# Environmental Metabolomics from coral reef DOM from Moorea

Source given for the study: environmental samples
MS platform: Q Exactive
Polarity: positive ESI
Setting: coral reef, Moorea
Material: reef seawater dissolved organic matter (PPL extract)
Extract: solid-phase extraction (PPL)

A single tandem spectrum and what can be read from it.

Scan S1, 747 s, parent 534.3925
309.2423 / 100 "C19H33O3+" | 277.2163 / 78 "C18H29O2+" | 85.1014 / 67 "C6H13+" | 95.0856 / 29 "C7H11+" | 291.2327 / 26 "C19H31O2+" | 313.1924 / 21 | 121.1012 / 21 "C9H13+" | 81.0701 / 19 "C6H9+" | 259.2061 / 18 "C18H27O+" | 107.0857 / 16 "C8H11+" | 498.4527 / 16 | 113.0961 / 15 "C7H13O+" | 99.0806 / 14 "C6H11O+" | 127.1484 / 14 "C9H19+" | 147.1170 / 14 "C11H15+" | 161.1322 / 12 "C12H17+" | 135.1171 / 9 "C10H15+" | 139.1118 / 8 "C9H15O+" | 93.0699 / 8 "C7H9+" | 149.0964 / 8 "C10H13O+" | 79.0545 / 7 "C6H7+" | 175.1490 / 7 "C13H19+"
Interpretation: Tentative composition C33H53NNaO3+. This ion alone may not settle the call.
